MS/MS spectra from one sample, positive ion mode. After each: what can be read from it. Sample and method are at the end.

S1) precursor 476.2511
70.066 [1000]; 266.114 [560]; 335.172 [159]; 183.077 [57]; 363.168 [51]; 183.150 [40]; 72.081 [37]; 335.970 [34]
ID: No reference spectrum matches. No confident formula. Fragments with one fitting formula: 70.066 C4H8N+. Commonly read as 70.066 (proline immonium), though other structures fit. RT 2.5 min.

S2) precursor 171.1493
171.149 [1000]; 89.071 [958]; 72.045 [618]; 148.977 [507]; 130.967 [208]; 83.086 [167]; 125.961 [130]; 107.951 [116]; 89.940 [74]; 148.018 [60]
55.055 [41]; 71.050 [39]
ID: [M+H]+ of C9H18N2O; best candidate, uncertain: 3-Cyclohexyl-1,1-dimethylurea, CN(C)C(=O)NC1CCCCC1. RT 2.4 min.
Candidates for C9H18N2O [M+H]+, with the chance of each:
- 3-Cyclohexyl-1,1-dimethylurea, CN(C)C(=O)NC1CCCCC1 (60%)
- something else (40%)
Peak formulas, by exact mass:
- 171.149 = C9H19N2O+ (precursor)
- 89.071 = C3H9N2O+ loss of C6H10
- 83.086 = C6H11+ loss of C3H8N2O
- 72.045 = C3H6NO+ loss of C6H13N
- 71.050 = C4H7O+
- 55.055 = C4H7+

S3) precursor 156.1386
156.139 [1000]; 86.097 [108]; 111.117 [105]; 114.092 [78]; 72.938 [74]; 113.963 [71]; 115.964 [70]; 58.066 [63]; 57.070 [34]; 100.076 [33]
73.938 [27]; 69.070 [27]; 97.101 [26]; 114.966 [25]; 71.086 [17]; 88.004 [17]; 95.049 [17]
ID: Likely the lipid FA 9:1 amide (C9H17NO, [M+H]+). RT 2.5 min.
Peak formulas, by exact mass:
- 156.139 = C9H18NO+ (precursor)
- 114.092 = C6H12NO+ loss of C3H6
- 111.117 = C8H15+ loss of CH3NO
- 100.076 = C5H10NO+ loss of C4H8
- 97.101 = C7H13+ loss of C2H5NO
- 86.097 = C5H12N+ loss of C4H6O
- 71.086 = C5H11+ loss of C4H7NO
- 69.070 = C5H9+ loss of C4H9NO
- 58.066 = C3H8N+ loss of C6H10O
- 57.070 = C4H9+ loss of C5H9NO

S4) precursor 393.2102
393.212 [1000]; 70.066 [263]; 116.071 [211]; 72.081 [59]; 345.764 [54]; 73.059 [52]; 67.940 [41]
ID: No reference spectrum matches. No confident formula. Fragments with one fitting formula: 116.071 C5H10NO2+, 72.081 C4H10N+, 70.066 C4H8N+. Commonly read as 70.066 (proline immonium), though other structures fit. RT 2.5 min.

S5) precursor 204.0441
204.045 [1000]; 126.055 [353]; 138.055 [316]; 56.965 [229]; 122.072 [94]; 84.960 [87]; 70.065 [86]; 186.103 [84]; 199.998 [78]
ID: Ion formula probably C6H10N3O3S+. This ion alone may not settle the call. RT 2.4 min.

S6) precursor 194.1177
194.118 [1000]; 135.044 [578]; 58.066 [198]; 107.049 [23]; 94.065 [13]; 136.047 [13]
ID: [M]+ of C11H16NO2; best candidate, uncertain: (4-carboxyphenyl)methyl-trimethylazanium, C[N+](C)(C)Cc1ccc(C(=O)O)cc1. RT 2.7 min.
Candidates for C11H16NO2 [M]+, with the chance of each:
- (4-carboxyphenyl)methyl-trimethylazanium, C[N+](C)(C)Cc1ccc(C(=O)O)cc1 (58%)
- (3-carboxyphenyl)methyl-trimethylazanium, C[N+](C)(C)Cc1cccc(C(=O)O)c1 (6%)
- something else (36%)
Peak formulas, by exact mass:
- 194.118 = C11H16NO2+ (precursor)
- 135.044 = C8H7O2+ loss of C3H9N
- 107.049 = C7H7O+ loss of C4H9NO
- 58.066 = C3H8N+

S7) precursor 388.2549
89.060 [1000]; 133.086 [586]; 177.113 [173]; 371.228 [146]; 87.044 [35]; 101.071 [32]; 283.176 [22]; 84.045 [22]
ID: [M+NH4]+ of C16H34O9, probably Octaethylene glycol, OCCOCCOCCOCCOCCOCCOCCOCCO. Class: Organooxygen compounds. RT 2.5 min.
Candidates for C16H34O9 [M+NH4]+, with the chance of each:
- Octaethylene glycol, OCCOCCOCCOCCOCCOCCOCCOCCO (90%)
- something else (10%)
Peak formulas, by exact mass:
- 371.228 = C16H35O9+ loss of NH3
- 177.113 = C8H17O4+
- 133.086 = C6H13O3+
- 89.060 = C4H9O2+

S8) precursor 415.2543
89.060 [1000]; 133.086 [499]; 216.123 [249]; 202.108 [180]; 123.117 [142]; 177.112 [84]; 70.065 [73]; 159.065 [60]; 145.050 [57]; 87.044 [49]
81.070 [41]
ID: [M+H]+ of C18H38O10, probably Nonaethylene glycol, OCCOCCOCCOCCOCCOCCOCCOCCOCCO. Class: Organooxygen compounds. RT 2.6 min.
Candidates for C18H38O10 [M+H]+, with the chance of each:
- Nonaethylene glycol, OCCOCCOCCOCCOCCOCCOCCOCCOCCO (86%)
- something else (14%)
Peak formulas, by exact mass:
- 177.112 = C8H17O4+
- 159.065 = C7H11O4+
- 145.050 = C6H9O4+
- 133.086 = C6H13O3+
- 123.117 = C9H15+
- 89.060 = C4H9O2+
- 87.044 = C4H7O2+
- 81.070 = C6H9+

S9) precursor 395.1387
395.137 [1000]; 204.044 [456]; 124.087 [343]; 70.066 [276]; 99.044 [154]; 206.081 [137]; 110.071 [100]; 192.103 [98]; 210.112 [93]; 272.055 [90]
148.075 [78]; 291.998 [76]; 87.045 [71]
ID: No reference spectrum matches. Ranked ion formulas (unconfirmed): C17H23N4O5S+ (94% of fragment height). Fragments with one fitting formula: 124.087 C6H10N3+, 110.071 C5H8N3+, 99.044 C5H7O2+, 87.045 C4H7O2+, 70.066 C4H8N+. Commonly read as 110.071 (histidine immonium), 70.066 (proline immonium), though other structures fit. RT 2.5 min.

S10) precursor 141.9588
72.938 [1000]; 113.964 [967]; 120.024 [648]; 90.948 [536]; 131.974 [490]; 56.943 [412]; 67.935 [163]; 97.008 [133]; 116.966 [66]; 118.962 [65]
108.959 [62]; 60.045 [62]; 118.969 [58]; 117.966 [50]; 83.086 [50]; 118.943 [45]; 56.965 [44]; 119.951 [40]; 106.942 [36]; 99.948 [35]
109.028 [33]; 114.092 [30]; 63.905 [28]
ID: Likely inorganic or metal-containing ion. RT 2.4 min.

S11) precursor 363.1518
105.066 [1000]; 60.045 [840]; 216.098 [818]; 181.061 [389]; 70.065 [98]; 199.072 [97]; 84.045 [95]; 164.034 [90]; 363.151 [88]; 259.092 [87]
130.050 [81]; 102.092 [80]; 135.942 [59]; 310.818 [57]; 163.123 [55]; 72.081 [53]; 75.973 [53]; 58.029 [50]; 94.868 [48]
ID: Tentatively Ser-Gln-Glu, NC(=O)CCC(NC(=O)C(N)CO)C(=O)NC(CCC(=O)O)C(=O)O or a related isomer (C13H22N4O8, [M+H]+). RT 2.7 min.
Candidates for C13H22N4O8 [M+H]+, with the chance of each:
- Ser-Gln-Glu, NC(=O)CCC(NC(=O)C(N)CO)C(=O)NC(CCC(=O)O)C(=O)O (52%)
- something else (48%)
Peak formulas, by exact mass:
- 363.151 = C13H23N4O8+ (precursor)
- 259.092 = C10H15N2O6+
- 216.098 = C8H14N3O4+
- 199.072 = C8H11N2O4+
- 181.061 = C8H9N2O3+
- 164.034 = C8H6NO3+
- 163.123 = C10H15N2+
- 130.050 = C5H8NO3+
- 105.066 = C3H9N2O2+
- 102.092 = C5H12NO+
- 84.045 = C4H6NO+
- 72.081 = C4H10N+
- 70.065 = C4H8N+
- 60.045 = C2H6NO+
- 58.029 = C2H4NO+

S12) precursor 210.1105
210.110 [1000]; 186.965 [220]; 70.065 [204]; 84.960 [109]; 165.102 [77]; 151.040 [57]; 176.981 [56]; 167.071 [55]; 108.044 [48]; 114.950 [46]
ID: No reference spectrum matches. No confident formula. Fragments with one fitting formula: 165.102 C9H13N2O+, 70.065 C4H8N+. Commonly read as 70.065 (proline immonium), though other structures fit. RT 2.6 min.

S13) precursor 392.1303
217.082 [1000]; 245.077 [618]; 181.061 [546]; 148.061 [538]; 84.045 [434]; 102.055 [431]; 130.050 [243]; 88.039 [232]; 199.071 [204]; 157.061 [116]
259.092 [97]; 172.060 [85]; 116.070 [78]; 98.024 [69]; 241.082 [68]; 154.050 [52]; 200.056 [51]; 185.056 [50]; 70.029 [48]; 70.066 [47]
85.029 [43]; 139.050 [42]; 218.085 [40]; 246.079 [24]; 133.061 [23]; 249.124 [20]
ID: Tentatively Asp-Glu-Glu, NC(CC(=O)O)C(=O)NC(CCC(=O)O)C(=O)NC(CCC(=O)O)C(=O)O or a related isomer (C14H21N3O10, [M+H]+). RT 2.7 min.
Candidates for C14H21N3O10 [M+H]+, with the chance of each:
- Asp-Glu-Glu, NC(CC(=O)O)C(=O)NC(CCC(=O)O)C(=O)NC(CCC(=O)O)C(=O)O (29%)
- something else (71%)
Peak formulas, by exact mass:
- 259.092 = C10H15N2O6+
- 245.077 = C9H13N2O6+
- 241.082 = C10H13N2O5+
- 217.082 = C8H13N2O5+
- 200.056 = C8H10NO5+
- 199.071 = C8H11N2O4+
- 185.056 = C7H9N2O4+
- 181.061 = C8H9N2O3+
- 172.060 = C7H10NO4+
- 157.061 = C6H9N2O3+
- 154.050 = C7H8NO3+
- 148.061 = C5H10NO4+
- 139.050 = C6H7N2O2+
- 130.050 = C5H8NO3+
- 116.070 = C5H10NO2+
- 102.055 = C4H8NO2+
- 98.024 = C4H4NO2+
- 88.039 = C3H6NO2+
- 85.029 = C4H5O2+
- 84.045 = C4H6NO+
- 70.066 = C4H8N+
- 70.029 = C3H4NO+

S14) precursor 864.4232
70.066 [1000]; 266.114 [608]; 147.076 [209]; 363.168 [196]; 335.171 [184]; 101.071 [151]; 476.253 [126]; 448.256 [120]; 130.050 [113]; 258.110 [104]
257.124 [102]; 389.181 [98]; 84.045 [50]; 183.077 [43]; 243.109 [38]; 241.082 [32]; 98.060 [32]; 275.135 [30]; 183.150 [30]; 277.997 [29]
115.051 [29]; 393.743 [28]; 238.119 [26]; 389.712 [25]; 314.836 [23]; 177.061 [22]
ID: Ion formula probably C37H58N11O13+. RT 2.5 min.
Peak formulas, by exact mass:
- 266.114 = C12H16N3O4+
- 183.077 = C8H11N2O3+
- 147.076 = C5H11N2O3+
- 130.050 = C5H8NO3+
- 101.071 = C4H9N2O+
- 84.045 = C4H6NO+
- 70.066 = C4H8N+

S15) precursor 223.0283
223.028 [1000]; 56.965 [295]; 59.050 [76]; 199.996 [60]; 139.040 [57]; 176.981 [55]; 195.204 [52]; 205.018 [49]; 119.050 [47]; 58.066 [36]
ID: Likely inorganic or metal-containing ion. A better scan would help confirm this. RT 2.4 min.

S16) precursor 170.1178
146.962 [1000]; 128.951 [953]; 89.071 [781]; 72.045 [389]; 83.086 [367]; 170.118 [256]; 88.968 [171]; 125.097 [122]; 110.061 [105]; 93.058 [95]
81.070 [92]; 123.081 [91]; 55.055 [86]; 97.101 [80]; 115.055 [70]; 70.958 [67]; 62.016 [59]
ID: Ion formula C9H16NO2+; adduct and structure open. Much of the strong signal is not assigned to this ion. RT 2.6 min.

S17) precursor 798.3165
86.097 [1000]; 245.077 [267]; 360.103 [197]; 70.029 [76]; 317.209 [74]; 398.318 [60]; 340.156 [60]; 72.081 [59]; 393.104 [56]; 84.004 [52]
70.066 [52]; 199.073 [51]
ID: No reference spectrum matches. No confident formula. Fragments with one fitting formula: 86.097 C5H12N+, 72.081 C4H10N+, 70.066 C4H8N+, 70.029 C3H4NO+. Commonly read as 86.097 (leucine or isoleucine immonium), though other structures fit. RT 2.6 min.

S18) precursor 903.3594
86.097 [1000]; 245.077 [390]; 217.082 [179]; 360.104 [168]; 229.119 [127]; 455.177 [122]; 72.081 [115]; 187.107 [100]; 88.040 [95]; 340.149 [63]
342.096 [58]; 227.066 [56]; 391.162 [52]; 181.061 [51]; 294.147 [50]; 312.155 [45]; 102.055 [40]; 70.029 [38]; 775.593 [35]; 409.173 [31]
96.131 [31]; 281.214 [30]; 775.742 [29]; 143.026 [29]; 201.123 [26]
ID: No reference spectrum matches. No confident formula. Fragments with one fitting formula: 88.040 C3H6NO2+, 86.097 C5H12N+, 72.081 C4H10N+. Commonly read as 86.097 (leucine or isoleucine immonium), though other structures fit. RT 2.6 min.

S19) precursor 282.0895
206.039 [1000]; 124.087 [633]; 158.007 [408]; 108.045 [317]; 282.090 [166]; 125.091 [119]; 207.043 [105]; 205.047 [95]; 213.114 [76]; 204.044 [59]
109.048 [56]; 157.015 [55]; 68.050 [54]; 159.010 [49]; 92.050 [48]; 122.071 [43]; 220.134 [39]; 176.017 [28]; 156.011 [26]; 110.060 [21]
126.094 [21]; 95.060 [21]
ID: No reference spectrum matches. No confident formula. Fragments with one fitting formula: 124.087 C6H10N3+, 108.045 C6H6NO+, 68.050 C4H6N+. RT 2.4 min.

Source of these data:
Species: Homo sapiens
Instrument: Q Exactive
Time: 12:00 h
Material: saliva
Extract: 80% methanol
Study: SEED - Saliva Dataset
Keywords: saliva, human, SEED
